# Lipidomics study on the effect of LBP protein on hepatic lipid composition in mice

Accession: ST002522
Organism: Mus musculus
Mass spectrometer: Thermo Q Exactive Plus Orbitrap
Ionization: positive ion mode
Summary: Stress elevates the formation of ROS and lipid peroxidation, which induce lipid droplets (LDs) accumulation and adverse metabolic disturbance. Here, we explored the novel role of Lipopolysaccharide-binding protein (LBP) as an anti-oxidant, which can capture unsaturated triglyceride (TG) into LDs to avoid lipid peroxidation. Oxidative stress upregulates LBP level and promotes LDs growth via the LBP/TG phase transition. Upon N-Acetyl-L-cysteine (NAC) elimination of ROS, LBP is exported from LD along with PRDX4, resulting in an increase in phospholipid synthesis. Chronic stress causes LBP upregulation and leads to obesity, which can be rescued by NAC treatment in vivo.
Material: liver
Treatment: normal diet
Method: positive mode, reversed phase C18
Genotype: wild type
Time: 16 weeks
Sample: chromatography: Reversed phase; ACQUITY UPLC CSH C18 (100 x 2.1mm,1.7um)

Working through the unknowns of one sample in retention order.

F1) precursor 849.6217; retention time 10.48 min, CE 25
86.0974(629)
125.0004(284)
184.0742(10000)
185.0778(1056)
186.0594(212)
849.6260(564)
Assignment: Tentative composition C49H87NO8P+.

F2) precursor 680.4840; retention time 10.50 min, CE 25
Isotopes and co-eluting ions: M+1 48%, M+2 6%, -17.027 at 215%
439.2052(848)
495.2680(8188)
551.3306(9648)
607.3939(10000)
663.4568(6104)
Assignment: The ion is C42H67NO4P+.

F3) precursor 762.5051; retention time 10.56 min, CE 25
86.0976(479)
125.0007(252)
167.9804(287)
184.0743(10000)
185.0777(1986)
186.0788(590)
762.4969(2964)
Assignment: Tentative composition C41H74NNaO8P+. The spectrum may be mixed.
Peak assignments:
  86.0976 C5H12N+

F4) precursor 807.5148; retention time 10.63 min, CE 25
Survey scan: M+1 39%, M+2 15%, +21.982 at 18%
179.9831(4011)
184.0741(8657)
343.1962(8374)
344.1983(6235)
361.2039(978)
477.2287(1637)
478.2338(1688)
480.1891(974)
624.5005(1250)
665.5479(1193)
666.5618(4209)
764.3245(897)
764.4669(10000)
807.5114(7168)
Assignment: Not annotated.

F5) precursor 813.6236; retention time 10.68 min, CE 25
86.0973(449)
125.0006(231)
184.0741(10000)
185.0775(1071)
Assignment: Probably PC 38:3, C46H86NO8P, as [M+H]+. What was isolated is the M+1 isotope of that ion. The spectrum may be mixed.

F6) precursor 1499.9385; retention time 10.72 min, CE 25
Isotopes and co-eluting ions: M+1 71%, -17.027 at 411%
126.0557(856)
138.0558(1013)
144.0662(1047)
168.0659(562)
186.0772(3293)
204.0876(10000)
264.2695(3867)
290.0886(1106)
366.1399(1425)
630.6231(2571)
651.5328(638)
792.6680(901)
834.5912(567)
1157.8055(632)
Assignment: Tentative composition C73H135N4O27+. This ion alone may not settle the call.
Peak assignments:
  126.0557 C6H8NO2+
  138.0558 C7H8NO2+
  144.0662 C6H10NO3+
  186.0772 C8H12NO4+
  204.0876 C8H14NO5+
  290.0886 C11H16NO8+

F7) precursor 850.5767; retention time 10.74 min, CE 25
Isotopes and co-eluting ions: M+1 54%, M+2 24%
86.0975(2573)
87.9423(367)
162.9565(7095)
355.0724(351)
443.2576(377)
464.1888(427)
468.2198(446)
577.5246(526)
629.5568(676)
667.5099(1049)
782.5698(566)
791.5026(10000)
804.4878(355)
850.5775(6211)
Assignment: The ion is C46H86KNO8P+. This ion alone may not settle the call.
Peak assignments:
  86.0975 C5H12N+
  162.9565 C2H5KO4P+
  577.5246 C37H69O4+
  629.5568 C41H73O4+
  850.5775 precursor

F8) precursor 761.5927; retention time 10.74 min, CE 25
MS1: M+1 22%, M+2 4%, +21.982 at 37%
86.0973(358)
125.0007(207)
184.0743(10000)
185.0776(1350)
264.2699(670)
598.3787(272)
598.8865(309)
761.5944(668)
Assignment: Probably PC 34:1, C42H82NO8P, as [M+H]+. What was isolated is the M+1 isotope of that ion.

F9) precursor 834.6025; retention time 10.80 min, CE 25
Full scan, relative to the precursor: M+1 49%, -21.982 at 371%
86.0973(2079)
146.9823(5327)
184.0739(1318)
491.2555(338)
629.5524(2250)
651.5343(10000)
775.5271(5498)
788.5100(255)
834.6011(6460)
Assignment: Tentative composition C46H86NNaO8P+. Class: Glycerophospholipids.
Peak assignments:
  86.0973 C5H12N+
  146.9823 C2H5NaO4P+
  629.5524 C39H74NaO4+
  834.6011 precursor

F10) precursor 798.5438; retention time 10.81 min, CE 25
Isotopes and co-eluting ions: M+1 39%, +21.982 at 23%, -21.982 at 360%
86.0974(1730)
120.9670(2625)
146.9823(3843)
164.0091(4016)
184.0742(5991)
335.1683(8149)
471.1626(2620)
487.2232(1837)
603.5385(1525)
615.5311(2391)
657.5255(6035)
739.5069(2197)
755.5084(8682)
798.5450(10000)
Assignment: The ion is C45H78NNaO7P+. This scan alone may not settle the call.
Peak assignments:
  86.0974 C5H12N+
  146.9823 C2H5NaO4P+
  164.0091 C2H8NNaO4P+
  798.5450 precursor

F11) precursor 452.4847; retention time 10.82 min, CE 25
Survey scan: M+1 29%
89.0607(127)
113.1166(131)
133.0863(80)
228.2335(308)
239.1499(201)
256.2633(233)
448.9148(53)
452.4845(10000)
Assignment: Tentative composition C30H62NO+.

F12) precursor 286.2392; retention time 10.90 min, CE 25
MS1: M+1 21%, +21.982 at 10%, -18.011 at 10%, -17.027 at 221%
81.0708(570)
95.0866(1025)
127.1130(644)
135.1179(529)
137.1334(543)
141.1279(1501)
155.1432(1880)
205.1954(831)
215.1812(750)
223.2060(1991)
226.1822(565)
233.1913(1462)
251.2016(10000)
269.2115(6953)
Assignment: C16H32NO3+; most likely C16H28O3 as [M+NH4]+. No structure assigned.

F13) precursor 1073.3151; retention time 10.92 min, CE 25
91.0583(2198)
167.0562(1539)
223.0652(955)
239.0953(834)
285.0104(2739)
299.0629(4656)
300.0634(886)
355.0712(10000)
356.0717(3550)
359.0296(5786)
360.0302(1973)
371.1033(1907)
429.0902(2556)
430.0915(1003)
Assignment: Reads as siloxane background ion.

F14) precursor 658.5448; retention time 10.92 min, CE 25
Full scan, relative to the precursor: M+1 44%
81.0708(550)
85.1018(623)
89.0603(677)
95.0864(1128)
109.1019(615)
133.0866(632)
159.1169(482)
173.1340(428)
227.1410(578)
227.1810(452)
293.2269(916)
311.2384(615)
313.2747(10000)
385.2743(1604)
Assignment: The ion is C41H72NO5+.

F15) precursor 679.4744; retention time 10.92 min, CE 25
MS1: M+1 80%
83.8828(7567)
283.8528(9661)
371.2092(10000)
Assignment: Tentative composition C41H68KO5+. This ion alone may not settle the call. Some main peaks are unassigned, so the spectrum may be mixed.

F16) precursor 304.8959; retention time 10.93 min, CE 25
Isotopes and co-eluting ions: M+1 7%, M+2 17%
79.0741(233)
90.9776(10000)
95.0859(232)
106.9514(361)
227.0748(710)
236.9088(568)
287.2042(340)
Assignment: Reads as inorganic or metal-containing ion. This scan alone may not settle the call.

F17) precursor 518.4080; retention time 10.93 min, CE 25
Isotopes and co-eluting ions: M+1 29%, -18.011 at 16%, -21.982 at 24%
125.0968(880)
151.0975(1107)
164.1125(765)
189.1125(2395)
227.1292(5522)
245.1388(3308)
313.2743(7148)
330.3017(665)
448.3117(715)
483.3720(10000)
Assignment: Tentative composition C28H56NO7+.
Peak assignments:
  125.0968 C8H13O+
  151.0975 C6H15O4+
  227.1292 C12H19O4+
  483.3720 C28H51O6+ (loss of H2O + NH3)

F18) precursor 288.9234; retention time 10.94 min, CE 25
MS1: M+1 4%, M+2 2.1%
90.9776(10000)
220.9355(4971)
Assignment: Reads as inorganic or metal-containing ion.

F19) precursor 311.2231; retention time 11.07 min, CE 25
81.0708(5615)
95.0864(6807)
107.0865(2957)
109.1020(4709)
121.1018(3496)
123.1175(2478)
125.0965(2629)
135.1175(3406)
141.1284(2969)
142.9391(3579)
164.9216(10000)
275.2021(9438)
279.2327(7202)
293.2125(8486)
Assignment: The ion is C18H31O4+. The spectrum may be mixed.
Peak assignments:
  81.0708 C6H9+
  95.0864 C7H11+
  107.0865 C8H11+
  109.1020 C8H13+
  121.1018 C9H13+ (loss of C9H18O4)
  123.1175 C9H15+ (loss of C9H16O4)
  125.0965 C8H13O+ (loss of C10H18O3)
  135.1175 C10H15+ (loss of C8H16O4)
  141.1284 C9H17O+ (loss of C9H14O3)
  275.2021 C18H27O2+ (loss of 2 H2O)

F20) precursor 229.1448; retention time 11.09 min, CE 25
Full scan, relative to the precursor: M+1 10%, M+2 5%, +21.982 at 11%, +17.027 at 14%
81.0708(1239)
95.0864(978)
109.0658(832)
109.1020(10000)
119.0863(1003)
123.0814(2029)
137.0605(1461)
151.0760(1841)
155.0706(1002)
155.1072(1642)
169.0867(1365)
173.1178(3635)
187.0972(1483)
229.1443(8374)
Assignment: C12H21O4+; most likely C12H20O4 as [M+H]+. No structure assigned.
Peak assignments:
  81.0708 C6H9+ (loss of C6H12O4)
  95.0864 C7H11+ (loss of C5H10O4)
  109.0658 C7H9O+ (loss of C5H12O3)
  109.1020 C8H13+ (loss of C4H8O4)
  119.0863 C9H11+ (loss of C3H10O4)
  123.0814 C8H11O+ (loss of C4H10O3)
  151.0760 C9H11O2+ (loss of C3H10O2)
  155.0706 C8H11O3+ (loss of C4H10O)
  155.1072 C9H15O2+ (loss of C3H6O2)
  169.0867 C9H13O3+ (loss of C3H8O)
  173.1178 C9H17O3+ (loss of C3H4O)
  187.0972 C9H15O4+ (loss of C3H6)
  229.1443 precursor

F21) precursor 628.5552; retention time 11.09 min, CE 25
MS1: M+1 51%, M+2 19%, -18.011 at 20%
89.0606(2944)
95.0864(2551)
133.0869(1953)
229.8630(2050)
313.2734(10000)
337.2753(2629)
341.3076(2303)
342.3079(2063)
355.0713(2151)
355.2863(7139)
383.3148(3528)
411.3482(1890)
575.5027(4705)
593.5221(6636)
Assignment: Fragments with one fitting formula: 133.0869 C6H13O3+, 95.0864 C7H11+, 89.0606 C4H9O2+.

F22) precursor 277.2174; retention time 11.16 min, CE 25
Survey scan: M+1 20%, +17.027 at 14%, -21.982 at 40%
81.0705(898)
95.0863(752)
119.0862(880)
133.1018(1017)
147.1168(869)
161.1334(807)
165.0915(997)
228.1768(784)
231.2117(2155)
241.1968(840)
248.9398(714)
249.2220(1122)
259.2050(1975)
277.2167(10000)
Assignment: Neutral losses: 2 H2O to 241.1968, CH2O2 to 231.2117. Fragments with one fitting formula: 161.1334 C12H17+, 133.1018 C10H13+, 119.0862 C9H11+, 95.0863 C7H11+, 81.0705 C6H9+.

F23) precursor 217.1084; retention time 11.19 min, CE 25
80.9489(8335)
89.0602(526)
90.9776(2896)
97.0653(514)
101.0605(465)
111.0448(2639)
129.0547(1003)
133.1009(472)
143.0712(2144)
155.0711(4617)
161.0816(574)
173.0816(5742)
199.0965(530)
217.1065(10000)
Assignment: Fragments with one fitting formula: 143.0712 C7H11O3+, 111.0448 C6H7O2+, 101.0605 C5H9O2+, 97.0653 C6H9O+, 89.0602 C4H9O2+. The spectrum may be mixed.

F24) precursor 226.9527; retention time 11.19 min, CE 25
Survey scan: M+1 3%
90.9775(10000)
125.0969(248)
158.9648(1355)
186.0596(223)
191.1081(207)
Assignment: Likely salt cluster ion: C3HO4F3Na3+.

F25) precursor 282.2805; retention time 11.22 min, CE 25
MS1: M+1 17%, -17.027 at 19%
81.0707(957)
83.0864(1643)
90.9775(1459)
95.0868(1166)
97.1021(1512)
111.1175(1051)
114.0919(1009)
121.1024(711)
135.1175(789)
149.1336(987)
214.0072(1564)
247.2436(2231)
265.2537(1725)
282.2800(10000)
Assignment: The ion is C18H36NO+. Class: Fatty Acyls.
Peak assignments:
  81.0707 C6H9+
  83.0864 C6H11+ (loss of C12H25NO)
  95.0868 C7H11+ (loss of C11H25NO)
  97.1021 C7H13+ (loss of C11H23NO)
  111.1175 C8H15+ (loss of C10H21NO)
  114.0919 C6H12NO+ (loss of C12H24)
  121.1024 C9H13+ (loss of C9H23NO)
  135.1175 C10H15+ (loss of C8H21NO)
  149.1336 C11H17+ (loss of C7H19NO)
  247.2436 C18H31+ (loss of H2O + NH3)
  282.2800 precursor

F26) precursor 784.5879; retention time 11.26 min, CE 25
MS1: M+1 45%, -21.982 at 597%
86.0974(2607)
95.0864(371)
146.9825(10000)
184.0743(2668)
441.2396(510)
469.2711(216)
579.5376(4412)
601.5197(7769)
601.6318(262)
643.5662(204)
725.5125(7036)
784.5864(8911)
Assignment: Tentative composition C42H84NNaO8P+. Class: Glycerophospholipids.
Peak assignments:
  86.0974 C5H12N+
  146.9825 C2H5NaO4P+
  601.5197 C37H70NaO4+ (loss of C5H14NO4P)
  784.5864 precursor

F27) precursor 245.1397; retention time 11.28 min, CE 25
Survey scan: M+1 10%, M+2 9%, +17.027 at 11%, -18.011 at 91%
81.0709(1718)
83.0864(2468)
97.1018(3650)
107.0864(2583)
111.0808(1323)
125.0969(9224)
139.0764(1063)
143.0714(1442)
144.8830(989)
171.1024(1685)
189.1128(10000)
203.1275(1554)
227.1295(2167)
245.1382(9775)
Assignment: Neutral losses: H2O to 227.1295, C6H10O5 to 83.0864. Fragments with one fitting formula: 143.0714 C7H11O3+, 125.0969 C8H13O+, 107.0864 C8H11+, 97.1018 C7H13+, 83.0864 C6H11+, 81.0709 C6H9+.

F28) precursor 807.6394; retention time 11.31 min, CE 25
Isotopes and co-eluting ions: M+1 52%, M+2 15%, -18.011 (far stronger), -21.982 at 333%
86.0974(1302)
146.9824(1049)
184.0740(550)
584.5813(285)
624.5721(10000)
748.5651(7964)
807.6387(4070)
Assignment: A weak lead: SM 40:2;O2, C45H89N2O6P, [M+Na]+.
Peak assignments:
  86.0974 C5H12N+
  146.9824 C2H5NaO4P+
  624.5721 C40H75NNaO2+ (loss of C5H14NO4P)
  807.6387 precursor

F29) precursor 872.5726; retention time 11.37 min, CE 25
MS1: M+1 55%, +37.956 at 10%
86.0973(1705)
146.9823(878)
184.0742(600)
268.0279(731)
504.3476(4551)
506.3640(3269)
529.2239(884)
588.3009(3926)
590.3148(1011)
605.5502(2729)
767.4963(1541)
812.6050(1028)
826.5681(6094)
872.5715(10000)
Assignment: Neutral losses: CH2O2 to 826.5681. Fragments with one fitting formula: 86.0973 C5H12N+.
